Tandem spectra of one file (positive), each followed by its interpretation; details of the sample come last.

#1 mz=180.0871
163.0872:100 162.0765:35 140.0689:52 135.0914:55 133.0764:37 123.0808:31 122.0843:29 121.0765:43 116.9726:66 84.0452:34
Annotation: C6H14NO5+; most likely C6H13NO5 as [M+H]+. No structure assigned. Some main peaks are unassigned, so the spectrum may be mixed. RT 19.4 min.

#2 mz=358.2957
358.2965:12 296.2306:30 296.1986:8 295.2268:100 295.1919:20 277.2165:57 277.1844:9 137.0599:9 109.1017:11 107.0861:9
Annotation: Best ion formula, uncertain: C20H40NO4+. This spectrum alone may not be enough to confirm it. RT 19.4 min.

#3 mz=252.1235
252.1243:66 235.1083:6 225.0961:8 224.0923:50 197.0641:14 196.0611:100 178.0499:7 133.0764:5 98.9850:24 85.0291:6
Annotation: Tentatively CCOC(=O)c1cc(C(=O)OCC)c(C)nc1C (C13H17NO4, [M+H]+). RT 19.4 min.
Peak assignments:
  m/z 85.0291 C4H5O2+
  m/z 178.0499 C9H8NO3+ (loss of C4H10O)
  m/z 196.0611 C9H10NO4+ (loss of C4H8)
  m/z 224.0923 C11H14NO4+ (loss of C2H4)
  m/z 252.1243 C13H18NO4+ (precursor)
Structure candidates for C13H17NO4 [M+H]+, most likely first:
  CCOC(=O)c1cc(C(=O)OCC)c(C)nc1C 0.68
  not listed 0.32

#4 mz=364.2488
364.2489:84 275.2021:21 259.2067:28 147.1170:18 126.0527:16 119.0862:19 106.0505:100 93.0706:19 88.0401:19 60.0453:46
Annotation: C21H34NO4+; most likely C21H33NO4 as [M+H]+. No structure assigned. Class: Carboxylic acids and derivatives. RT 19.4 min.
Peak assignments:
  m/z 60.0453 C2H6NO+
  m/z 88.0401 C3H6NO2+
  m/z 93.0706 C7H9+
  m/z 106.0505 C3H8NO3+
  m/z 119.0862 C9H11+
  m/z 147.1170 C11H15+
  m/z 259.2067 C18H27O+
  m/z 275.2021 C18H27O2+ (loss of C3H7NO2)
  m/z 364.2489 C21H34NO4+ (precursor)

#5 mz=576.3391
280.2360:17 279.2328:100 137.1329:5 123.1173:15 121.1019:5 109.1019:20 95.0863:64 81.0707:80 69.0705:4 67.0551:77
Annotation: Best ion formula, uncertain: C28H50NO11+. Another ion of the same compound would help confirm this. RT 19.5 min.
Peak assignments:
  m/z 67.0551 C5H7+
  m/z 69.0705 C5H9+
  m/z 81.0707 C6H9+
  m/z 95.0863 C7H11+
  m/z 109.1019 C8H13+
  m/z 121.1019 C9H13+
  m/z 123.1173 C9H15+
  m/z 137.1329 C10H17+
  m/z 279.2328 C18H31O2+

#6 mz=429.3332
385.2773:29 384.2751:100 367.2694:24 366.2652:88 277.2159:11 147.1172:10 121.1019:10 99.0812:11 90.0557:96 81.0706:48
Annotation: Best ion formula, uncertain: C23H45N2O5+. RT 19.5 min.
Peak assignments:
  m/z 81.0706 C6H9+
  m/z 90.0557 C3H8NO2+
  m/z 99.0812 C6H11O+
  m/z 121.1019 C9H13+
  m/z 147.1172 C11H15+
  m/z 366.2652 C21H36NO4+ (loss of C2H9NO)

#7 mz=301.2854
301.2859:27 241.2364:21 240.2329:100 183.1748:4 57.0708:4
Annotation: [M+H]+ of C17H36N2O2; probably lauramidopropyl dimethylamine oxide, CCCCCCCCCCCC(=O)NCCC[N+](C)(C)[O-] or a near isomer. Class: Fatty Acyls. RT 19.5 min.
Peak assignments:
  m/z 57.0708 C4H9+
  m/z 183.1748 C12H23O+
  m/z 240.2329 C15H30NO+ (loss of C2H7NO)
  m/z 301.2859 C17H37N2O2+ (precursor)
Structure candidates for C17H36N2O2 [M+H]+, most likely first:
  lauramidopropyl dimethylamine oxide, CCCCCCCCCCCC(=O)NCCC[N+](C)(C)[O-] 0.76
  not listed 0.24

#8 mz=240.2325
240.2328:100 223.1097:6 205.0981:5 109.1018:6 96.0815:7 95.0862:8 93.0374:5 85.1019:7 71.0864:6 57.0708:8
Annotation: Best ion formula, uncertain: C15H30NO+. RT 19.5 min.
Peak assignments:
  m/z 57.0708 C4H9+
  m/z 71.0864 C5H11+
  m/z 85.1019 C6H13+
  m/z 95.0862 C7H11+
  m/z 96.0815 C6H10N+
  m/z 109.1018 C8H13+
  m/z 240.2328 C15H30NO+ (precursor)

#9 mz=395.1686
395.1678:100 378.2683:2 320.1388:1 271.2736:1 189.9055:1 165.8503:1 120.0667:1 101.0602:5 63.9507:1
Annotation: Ion formula C18H28NaO8+; adduct and structure open. This scan alone may not settle the call. RT 19.6 min.

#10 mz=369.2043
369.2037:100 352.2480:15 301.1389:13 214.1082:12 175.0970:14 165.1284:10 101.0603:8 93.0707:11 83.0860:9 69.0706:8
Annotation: Best ion formula, uncertain: C21H30NaO4+. Another ion of the same compound would help confirm this. RT 19.6 min.
Peak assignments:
  m/z 69.0706 C5H9+
  m/z 83.0860 C6H11+
  m/z 93.0707 C7H9+
  m/z 101.0603 C5H9O2+
  m/z 165.1284 C11H17O+
  m/z 175.0970 C8H15O4+
  m/z 369.2037 C21H30NaO4+ (precursor)

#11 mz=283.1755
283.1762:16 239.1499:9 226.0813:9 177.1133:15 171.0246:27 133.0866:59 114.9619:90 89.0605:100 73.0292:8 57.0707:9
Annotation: Tentatively Hexaethylene glycol, OCCOCCOCCOCCOCCOCCO (C12H26O7, [M+H]+). RT 19.6 min.
Peak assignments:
  m/z 57.0707 C4H9+
  m/z 73.0292 C3H5O2+
  m/z 89.0605 C4H9O2+
  m/z 133.0866 C6H13O3+
  m/z 177.1133 C8H17O4+
  m/z 239.1499 C10H23O6+ (loss of C2H4O)
  m/z 283.1762 C12H27O7+ (precursor)
Structure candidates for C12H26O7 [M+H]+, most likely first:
  Hexaethylene glycol, OCCOCCOCCOCCOCCOCCO 0.62
  OCCOCCOCCOCCOCCC(O)CO 0.03
  not listed 0.35

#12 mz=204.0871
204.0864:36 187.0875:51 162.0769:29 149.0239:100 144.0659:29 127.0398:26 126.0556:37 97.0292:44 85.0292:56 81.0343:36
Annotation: Ion formula C8H14NO5+; adduct and structure open. RT 19.6 min.
Peak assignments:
  m/z 81.0343 C5H5O+
  m/z 85.0292 C4H5O2+
  m/z 97.0292 C5H5O2+
  m/z 126.0556 C6H8NO2+ (loss of C2H6O3)
  m/z 127.0398 C6H7O3+ (loss of C2H7NO2)
  m/z 144.0659 C6H10NO3+ (loss of C2H4O2)
  m/z 162.0769 C6H12NO4+ (loss of C2H2O)
  m/z 204.0864 C8H14NO5+ (precursor)

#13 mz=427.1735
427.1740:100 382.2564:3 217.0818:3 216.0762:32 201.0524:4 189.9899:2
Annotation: C22H28NaO7+; most likely C22H28O7 as [M+Na]+. No structure assigned. RT 19.6 min.
Peak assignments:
  m/z 201.0524 C10H10NaO3+
  m/z 216.0762 C11H13NaO3+•
  m/z 427.1740 C22H28NaO7+ (precursor)
Structure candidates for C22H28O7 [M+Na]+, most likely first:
  C=CCc1cc(OC)c(OC(C)C(O)c2cc(OC)c(O)c(OC)c2)c(OC)c1 0.17
  C=CCc1cc(OC)c(OC(C)C(O)c2cc(O)c(OC)c(OC)c2)c(OC)c1 0.12
  not listed 0.71

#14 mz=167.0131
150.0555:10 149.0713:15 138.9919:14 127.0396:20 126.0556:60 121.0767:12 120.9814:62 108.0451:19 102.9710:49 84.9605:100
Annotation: Reads as calcium adduct ion (CaC5H7N2O2+). RT 19.7 min.

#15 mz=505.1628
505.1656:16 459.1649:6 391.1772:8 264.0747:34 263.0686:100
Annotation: Best ion formula, uncertain: C30H26NaO6+. RT 19.7 min.
Peak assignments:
  m/z 263.0686 C15H12NaO3+
  m/z 505.1656 C30H26NaO6+ (precursor)

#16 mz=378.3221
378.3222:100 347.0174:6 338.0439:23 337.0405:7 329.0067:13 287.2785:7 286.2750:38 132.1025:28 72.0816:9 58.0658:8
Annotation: Best ion formula, uncertain: C20H44NO5+. RT 19.7 min.
Peak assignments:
  m/z 58.0658 C3H8N+
  m/z 72.0816 C4H10N+
  m/z 132.1025 C6H14NO2+
  m/z 286.2750 C17H36NO2+ (loss of C3H8O3)
  m/z 378.3222 C20H44NO5+ (precursor)

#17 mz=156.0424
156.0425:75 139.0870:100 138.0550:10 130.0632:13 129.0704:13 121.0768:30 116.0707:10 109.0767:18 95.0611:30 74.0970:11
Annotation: Best ion formula, uncertain: C3H11NO4P+. This spectrum alone may not be enough to confirm it. Some main peaks are unassigned, so the spectrum may be mixed. RT 19.7 min.

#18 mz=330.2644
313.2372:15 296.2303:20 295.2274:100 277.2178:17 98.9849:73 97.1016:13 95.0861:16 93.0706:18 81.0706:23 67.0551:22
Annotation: C18H36NO4+; most likely C18H32O4 as [M+NH4]+. No structure assigned. RT 19.7 min.

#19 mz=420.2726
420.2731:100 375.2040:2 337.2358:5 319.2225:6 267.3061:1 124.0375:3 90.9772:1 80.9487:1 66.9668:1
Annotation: C22H39NNaO5+; most likely C22H39NO5 as [M+Na]+. No structure assigned. RT 19.7 min.

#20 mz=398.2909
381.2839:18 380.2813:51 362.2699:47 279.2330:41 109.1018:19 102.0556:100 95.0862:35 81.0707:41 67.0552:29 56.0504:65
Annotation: C22H40NO5+; most likely C22H39NO5 as [M+H]+. No structure assigned. Class: Carboxylic acids and derivatives. RT 19.7 min.
Peak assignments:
  m/z 56.0504 C3H6N+
  m/z 67.0552 C5H7+
  m/z 81.0707 C6H9+
  m/z 95.0862 C7H11+
  m/z 102.0556 C4H8NO2+
  m/z 109.1018 C8H13+
  m/z 279.2330 C18H31O2+
  m/z 362.2699 C22H36NO3+ (loss of 2 H2O)
  m/z 380.2813 C22H38NO4+ (loss of H2O)

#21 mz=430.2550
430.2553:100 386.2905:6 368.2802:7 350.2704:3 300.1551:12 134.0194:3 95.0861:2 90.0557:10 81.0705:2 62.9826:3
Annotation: Small ions: 95.0861 C7H11+, 90.0557 C3H8NO2+, 81.0705 C6H9+. RT 19.7 min.

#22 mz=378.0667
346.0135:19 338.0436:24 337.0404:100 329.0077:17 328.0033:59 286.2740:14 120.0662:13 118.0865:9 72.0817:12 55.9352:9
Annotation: Small ions: 120.0662 C4H10NO3+, 118.0865 C5H12NO2+, 72.0817 C4H10N+. RT 19.7 min.

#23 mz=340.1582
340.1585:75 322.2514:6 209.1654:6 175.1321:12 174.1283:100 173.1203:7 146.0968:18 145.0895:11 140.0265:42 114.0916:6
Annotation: C20H23ClN3+; most likely C20H23ClN3 as [M]+. No structure assigned. RT 19.8 min.
Peak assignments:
  m/z 140.0265 C7H7ClN+
  m/z 145.0895 C10H11N+•
  m/z 146.0968 C10H12N+
  m/z 174.1283 C12H16N+
  m/z 340.1585 C20H23ClN3+ (precursor)
Structure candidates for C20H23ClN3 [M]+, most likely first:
  CC[N+]1=C(C=NN(C)c2ccc(Cl)cc2)C(C)(C)c2ccccc21 0.32
  not listed 0.68

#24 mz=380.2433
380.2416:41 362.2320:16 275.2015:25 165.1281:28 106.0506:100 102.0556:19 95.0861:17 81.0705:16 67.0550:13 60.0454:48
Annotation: C21H34NO5+; most likely C21H33NO5 as [M+H]+. No structure assigned. RT 19.8 min.
Peak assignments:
  m/z 60.0454 C2H6NO+
  m/z 67.0550 C5H7+
  m/z 81.0705 C6H9+
  m/z 95.0861 C7H11+
  m/z 102.0556 C4H8NO2+
  m/z 106.0506 C3H8NO3+
  m/z 165.1281 C11H17O+
  m/z 275.2015 C18H27O2+
  m/z 380.2416 C21H34NO5+ (precursor)

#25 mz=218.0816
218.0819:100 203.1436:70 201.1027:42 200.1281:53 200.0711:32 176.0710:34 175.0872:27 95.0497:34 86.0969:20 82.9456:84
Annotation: Ion formula C12H12NO3+; adduct and structure open. Another ion of the same compound would help confirm this. Some main peaks are unassigned, so the spectrum may be mixed. RT 19.8 min.

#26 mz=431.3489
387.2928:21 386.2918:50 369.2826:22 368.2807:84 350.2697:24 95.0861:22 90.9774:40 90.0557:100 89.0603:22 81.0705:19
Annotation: Precursor loses C2H7N to 386.2918. Small ions: 95.0861 C7H11+, 90.0557 C3H8NO2+, 89.0603 C4H9O2+, 81.0705 C6H9+. Formula candidates: C23H47N2O5+ (63% of fragment height). RT 19.8 min.

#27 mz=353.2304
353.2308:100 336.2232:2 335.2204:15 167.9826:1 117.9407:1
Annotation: Best ion formula, uncertain: C18H34NaO5+. RT 19.8 min.
Peak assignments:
  m/z 335.2204 C18H32NaO4+ (loss of H2O)
  m/z 353.2308 C18H34NaO5+ (precursor)

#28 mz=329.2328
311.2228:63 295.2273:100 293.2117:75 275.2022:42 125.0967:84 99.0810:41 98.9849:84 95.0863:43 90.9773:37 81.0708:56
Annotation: Ion formula C18H33O5+; adduct and structure open. RT 19.8 min.
Peak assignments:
  m/z 81.0708 C6H9+
  m/z 95.0863 C7H11+
  m/z 99.0810 C6H11O+
  m/z 125.0967 C8H13O+
  m/z 275.2022 C18H27O2+ (loss of 3 H2O)
  m/z 311.2228 C18H31O4+ (loss of H2O)

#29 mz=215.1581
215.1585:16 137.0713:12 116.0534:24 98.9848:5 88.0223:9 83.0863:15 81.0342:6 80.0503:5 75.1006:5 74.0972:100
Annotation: [M+H]+ of C11H22N2S, probably 3-cyclohexyl-1,1-diethylthiourea, CCN(CC)C(=S)NC1CCCCC1. Class: Thioureas. RT 19.8 min.
Peak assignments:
  m/z 74.0972 C4H12N+ (piece *N(CC)CC)
  m/z 80.0503 C5H6N+
  m/z 83.0863 C6H11+ (piece *C1CCCCC1)
  m/z 88.0223 C3H6NS+
  m/z 116.0534 C5H10NS+ (piece *C(=S)N(CC)CC)
  m/z 215.1585 C11H23N2S+ (precursor)
Structure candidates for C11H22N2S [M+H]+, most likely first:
  3-cyclohexyl-1,1-diethylthiourea, CCN(CC)C(=S)NC1CCCCC1 0.71
  not listed 0.29

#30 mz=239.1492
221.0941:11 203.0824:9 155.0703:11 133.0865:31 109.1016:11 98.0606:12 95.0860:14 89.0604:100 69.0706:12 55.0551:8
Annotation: [M+H]+ of C10H22O6, probably pentaethylene glycol, OCCOCCOCCOCCOCCO. RT 19.8 min.
Peak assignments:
  m/z 55.0551 C4H7+
  m/z 69.0706 C5H9+
  m/z 89.0604 C4H9O2+ (piece *CCOCCO)
  m/z 95.0860 C7H11+
  m/z 109.1016 C8H13+
  m/z 133.0865 C6H13O3+ (piece *CCOCCOCCO)
  m/z 155.0703 C8H11O3+ (loss of C2H12O3)
Structure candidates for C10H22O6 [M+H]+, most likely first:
  pentaethylene glycol, OCCOCCOCCOCCOCCO 0.75
  not listed 0.25

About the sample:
Species: Cyrtopodium glutiniferum
Instrument: Q Exactive Plus
Preparation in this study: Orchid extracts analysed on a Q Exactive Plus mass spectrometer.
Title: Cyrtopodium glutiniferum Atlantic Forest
